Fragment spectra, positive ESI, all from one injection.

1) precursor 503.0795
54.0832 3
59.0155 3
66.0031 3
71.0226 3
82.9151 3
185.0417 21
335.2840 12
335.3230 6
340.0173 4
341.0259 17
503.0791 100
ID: C21H20NaO13+; most likely C21H20O13 as [M+Na]+. No structure assigned. A better scan would help confirm this. Estimated probability 0.75. Retention time: 4.2 min.
Chance of each structure for C21H20O13 [M+Na]+: Myricetin-3-O-galactoside, O=c1c(OC2OC(CO)C(O)C(O)C2O)c(-c2cc(O)c(O)c(O)c2)oc2cc(O)cc(O)c12 21% | not listed 79%
Peaks: 185.0417 C6H10NaO5+ | 341.0259 C15H10NaO8+ | 503.0791 C21H20NaO13+ (precursor)

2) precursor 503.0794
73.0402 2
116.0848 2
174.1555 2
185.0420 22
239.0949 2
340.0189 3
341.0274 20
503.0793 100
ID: Tentatively Myricetin-3-O-galactoside, O=c1c(OC2OC(CO)C(O)C(O)C2O)c(-c2cc(O)c(O)c(O)c2)oc2cc(O)cc(O)c12 or a related isomer (C21H20O13, [M+Na]+). Class: Flavonoids. Estimated probability 0.64. Retention time: 4.2 min.
Chance of each structure for C21H20O13 [M+Na]+: Myricetin-3-O-galactoside, O=c1c(OC2OC(CO)C(O)C(O)C2O)c(-c2cc(O)c(O)c(O)c2)oc2cc(O)cc(O)c12 64% | not listed 36%
Peaks: 185.0420 C6H10NaO5+ | 340.0189 C15H9NaO8+• | 341.0274 C15H10NaO8+ | 503.0793 C21H20NaO13+ (precursor)

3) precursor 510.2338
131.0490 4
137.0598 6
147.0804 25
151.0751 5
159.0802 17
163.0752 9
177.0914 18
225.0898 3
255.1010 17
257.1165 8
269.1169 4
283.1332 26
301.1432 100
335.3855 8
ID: Tentatively COc1cc(C2Oc3c(OC)cc(CCCO)cc3C2COC2OC(CO)C(O)C2O)ccc1O or a related isomer (C25H32O10, [M+NH4]+). Class: 2-arylbenzofuran flavonoids. Estimated probability 0.52. Retention time: 4.8 min.
Peaks: 131.0490 C9H7O+ | 137.0598 C8H9O2+ | 147.0804 C10H11O+ | 151.0751 C9H11O2+ | 159.0802 C11H11O+ | 163.0752 C10H11O2+ | 177.0914 C11H13O2+ | 255.1010 C16H15O3+ | 257.1165 C16H17O3+ | 269.1169 C17H17O3+ | 283.1332 C18H19O3+ | 301.1432 C18H21O4+

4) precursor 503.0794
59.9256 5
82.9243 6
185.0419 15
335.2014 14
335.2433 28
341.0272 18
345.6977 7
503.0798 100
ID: C21H20NaO13+; most likely C21H20O13 as [M+Na]+. No structure assigned. Retention time: 4.3 min.

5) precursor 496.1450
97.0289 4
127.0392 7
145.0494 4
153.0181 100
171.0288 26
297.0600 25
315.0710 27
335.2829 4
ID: Tentatively O=C(O)C=Cc1ccc(OC2OC(COC(=O)c3cc(O)c(O)c(O)c3)C(O)C(O)C2O)cc1 or a related isomer (C22H22O12, [M+NH4]+). Estimated probability 0.52. Retention time: 4.2 min.
Chance of each structure for C22H22O12 [M+NH4]+: O=C(O)C=Cc1ccc(OC2OC(COC(=O)c3cc(O)c(O)c(O)c3)C(O)C(O)C2O)cc1 34% | not listed 66%
Peaks: 127.0392 C6H7O3+ | 153.0181 C7H5O4+ | 171.0288 C7H7O5+ | 297.0600 C13H13O8+ | 315.0710 C13H15O9+

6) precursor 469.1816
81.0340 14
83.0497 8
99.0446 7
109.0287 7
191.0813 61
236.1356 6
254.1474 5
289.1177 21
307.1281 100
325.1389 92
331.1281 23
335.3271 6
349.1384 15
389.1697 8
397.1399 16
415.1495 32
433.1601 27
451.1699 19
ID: Ion formula probably C21H29N2O10+. Estimated probability 0.85. Retention time: 4.4 min.
Peaks: 81.0340 C5H5O+ | 83.0497 C5H7O+ | 99.0446 C5H7O2+ | 109.0287 C6H5O2+ | 191.0813 C10H11N2O2+ | 289.1177 C15H17N2O4+ | 307.1281 C15H19N2O5+ | 325.1389 C15H21N2O6+ | 331.1281 C17H19N2O5+ | 349.1384 C17H21N2O6+ | 389.1697 C20H25N2O6+ (CH4O4 lost) | 397.1399 C21H21N2O6+ (H8O4 lost) | 415.1495 C21H23N2O7+ (3 H2O lost) | 433.1601 C21H25N2O8+ (2 H2O lost) | 451.1699 C21H27N2O9+ (H2O lost)

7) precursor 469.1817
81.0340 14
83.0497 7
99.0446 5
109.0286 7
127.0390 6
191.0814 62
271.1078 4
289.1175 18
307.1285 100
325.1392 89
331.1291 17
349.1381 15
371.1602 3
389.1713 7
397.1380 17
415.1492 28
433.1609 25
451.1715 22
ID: Ion formula probably C21H29N2O10+. Estimated probability 0.85. Retention time: 4.4 min.
Peaks: 81.0340 C5H5O+ | 83.0497 C5H7O+ | 99.0446 C5H7O2+ | 109.0286 C6H5O2+ | 127.0390 C6H7O3+ | 191.0814 C10H11N2O2+ | 271.1078 C15H15N2O3+ | 289.1175 C15H17N2O4+ | 307.1285 C15H19N2O5+ | 325.1392 C15H21N2O6+ | 331.1291 C17H19N2O5+ | 349.1381 C17H21N2O6+ | 389.1713 C20H25N2O6+ (CH4O4 lost) | 397.1380 C21H21N2O6+ (H8O4 lost) | 415.1492 C21H23N2O7+ (3 H2O lost) | 433.1609 C21H25N2O8+ (2 H2O lost) | 451.1715 C21H27N2O9+ (H2O lost)

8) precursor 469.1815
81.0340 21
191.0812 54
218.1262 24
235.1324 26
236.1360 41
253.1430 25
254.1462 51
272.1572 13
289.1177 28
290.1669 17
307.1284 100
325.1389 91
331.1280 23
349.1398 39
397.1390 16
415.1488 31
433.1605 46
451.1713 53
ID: Ion formula probably C21H29N2O10+. A better scan would help confirm this. Estimated probability 0.83. Retention time: 4.4 min.
Peaks: 81.0340 C5H5O+ | 191.0812 C10H11N2O2+ | 235.1324 C14H19O3+ | 253.1430 C14H21O4+ | 289.1177 C15H17N2O4+ | 307.1284 C15H19N2O5+ | 325.1389 C15H21N2O6+ | 331.1280 C17H19N2O5+ | 349.1398 C17H21N2O6+ | 397.1390 C21H21N2O6+ (H8O4 lost) | 415.1488 C21H23N2O7+ (3 H2O lost) | 433.1605 C21H25N2O8+ (2 H2O lost) | 451.1713 C21H27N2O9+ (H2O lost)

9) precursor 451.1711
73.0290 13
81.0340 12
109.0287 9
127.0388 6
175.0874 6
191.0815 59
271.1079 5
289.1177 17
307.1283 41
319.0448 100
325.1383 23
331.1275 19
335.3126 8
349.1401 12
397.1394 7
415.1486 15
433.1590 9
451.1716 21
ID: Ion formula probably C21H27N2O9+. Estimated probability 0.64. Retention time: 4.4 min.
Peaks: 73.0290 C3H5O2+ | 81.0340 C5H5O+ | 109.0287 C6H5O2+ | 127.0388 C6H7O3+ | 175.0874 C10H11N2O+ | 191.0815 C10H11N2O2+ | 271.1079 C15H15N2O3+ | 289.1177 C15H17N2O4+ | 307.1283 C15H19N2O5+ | 319.0448 C15H11O8+ | 325.1383 C15H21N2O6+ | 331.1275 C17H19N2O5+ | 349.1401 C17H21N2O6+ | 397.1394 C21H21N2O6+ (3 H2O lost) | 415.1486 C21H23N2O7+ (2 H2O lost) | 433.1590 C21H25N2O8+ (H2O lost) | 451.1716 C21H27N2O9+ (precursor)

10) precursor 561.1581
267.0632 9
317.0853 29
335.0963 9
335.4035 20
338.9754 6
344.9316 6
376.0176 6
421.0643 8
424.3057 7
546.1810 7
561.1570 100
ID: Ion formula probably C25H30NaO13+. Retention time: 4.9 min.

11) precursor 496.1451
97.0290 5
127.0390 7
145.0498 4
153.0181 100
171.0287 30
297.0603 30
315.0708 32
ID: Tentatively O=C(O)C=Cc1ccc(OC2OC(COC(=O)c3cc(O)c(O)c(O)c3)C(O)C(O)C2O)cc1 or a related isomer (C22H22O12, [M+NH4]+). Estimated probability 0.52. Retention time: 4.3 min.
Chance of each structure for C22H22O12 [M+NH4]+: O=C(O)C=Cc1ccc(OC2OC(COC(=O)c3cc(O)c(O)c(O)c3)C(O)C(O)C2O)cc1 34% | not listed 66%
Peaks: 97.0290 C5H5O2+ | 127.0390 C6H7O3+ | 145.0498 C6H9O4+ | 153.0181 C7H5O4+ | 171.0287 C7H7O5+ | 297.0603 C13H13O8+ | 315.0708 C13H15O9+

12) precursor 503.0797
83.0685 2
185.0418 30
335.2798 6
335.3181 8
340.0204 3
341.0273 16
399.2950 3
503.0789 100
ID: Tentatively Myricetin-3-O-galactoside, O=c1c(OC2OC(CO)C(O)C(O)C2O)c(-c2cc(O)c(O)c(O)c2)oc2cc(O)cc(O)c12 or a related isomer (C21H20O13, [M+Na]+). Estimated probability 0.64. Retention time: 4.2 min.
Chance of each structure for C21H20O13 [M+Na]+: Myricetin-3-O-galactoside, O=c1c(OC2OC(CO)C(O)C(O)C2O)c(-c2cc(O)c(O)c(O)c2)oc2cc(O)cc(O)c12 19% | Gossypin, O=c1c(O)c(-c2ccc(O)c(O)c2)oc2c(OC3OC(CO)C(O)C(O)C3O)c(O)cc(O)c12 13% | not listed 68%
Peaks: 185.0418 C6H10NaO5+ | 340.0204 C15H9NaO8+• | 341.0273 C15H10NaO8+ | 503.0789 C21H20NaO13+ (precursor)

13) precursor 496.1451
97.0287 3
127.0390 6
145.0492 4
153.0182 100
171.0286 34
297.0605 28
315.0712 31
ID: Tentatively O=C(O)C=Cc1ccc(OC2OC(COC(=O)c3cc(O)c(O)c(O)c3)C(O)C(O)C2O)cc1 or a related isomer (C22H22O12, [M+NH4]+). Estimated probability 0.52. Retention time: 4.3 min.
Chance of each structure for C22H22O12 [M+NH4]+: O=C(O)C=Cc1ccc(OC2OC(COC(=O)c3cc(O)c(O)c(O)c3)C(O)C(O)C2O)cc1 34% | not listed 66%
Peaks: 127.0390 C6H7O3+ | 153.0182 C7H5O4+ | 171.0286 C7H7O5+ | 297.0605 C13H13O8+ | 315.0712 C13H15O9+

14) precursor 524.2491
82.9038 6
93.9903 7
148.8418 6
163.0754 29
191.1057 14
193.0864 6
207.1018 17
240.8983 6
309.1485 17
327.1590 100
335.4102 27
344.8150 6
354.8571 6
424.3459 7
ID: Likely Icariside E4, COc1cc(C2Oc3c(OC)cc(CCCO)cc3C2CO)ccc1OC1OC(C)C(O)C(O)C1O or a close isomer (C26H34O10, [M+NH4]+). Class: 2-arylbenzofuran flavonoids. A better scan would help confirm this. Estimated probability 0.73. Retention time: 4.9 min.
Chance of each structure for C26H34O10 [M+NH4]+: Icariside E4, COc1cc(C2Oc3c(OC)cc(CCCO)cc3C2CO)ccc1OC1OC(C)C(O)C(O)C1O 73% | COc1ccc(C2Oc3c(OC)cc(CCCO)cc3C2COC2OC(C)C(O)C(O)C2O)cc1O 5% | Dihydrodehydrodiconiferyl alcohol 9-O-, COc1cc(C2Oc3c(OC)cc(CCCO)cc3C2COC2OC(C)C(O)C(O)C2O)ccc1O 3% | not listed 19%
Peaks: 163.0754 C10H11O2+ | 193.0864 C11H13O3+ | 207.1018 C12H15O3+ | 327.1590 C20H23O4+

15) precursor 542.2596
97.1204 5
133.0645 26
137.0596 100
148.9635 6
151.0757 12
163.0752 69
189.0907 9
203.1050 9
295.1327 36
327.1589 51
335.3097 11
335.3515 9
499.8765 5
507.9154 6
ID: Tentatively Secoisolariciresinol monoglucoside, COc1cc(CC(CO)C(COC2OC(CO)C(O)C(O)C2O)Cc2ccc(O)c(OC)c2)ccc1O or a related isomer (C26H36O11, [M+NH4]+). Class: Lignan glycosides. Estimated probability 0.52. Retention time: 4.2 min.
Chance of each structure for C26H36O11 [M+NH4]+: Secoisolariciresinol monoglucoside, COc1cc(CC(CO)C(COC2OC(CO)C(O)C(O)C2O)Cc2ccc(O)c(OC)c2)ccc1O 52% | COc1cc(CC(CO)C(CO)Cc2ccc(OC3OC(CO)C(O)C(O)C3O)c(OC)c2)ccc1O 10% | not listed 38%
Peaks: 133.0645 C9H9O+ | 137.0596 C8H9O2+ | 151.0757 C9H11O2+ | 163.0752 C10H11O2+ | 189.0907 C12H13O2+ | 295.1327 C19H19O3+

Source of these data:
Source: Morella pensylvanica
Mass spectrometer: Orbitrap Fusion
Sample: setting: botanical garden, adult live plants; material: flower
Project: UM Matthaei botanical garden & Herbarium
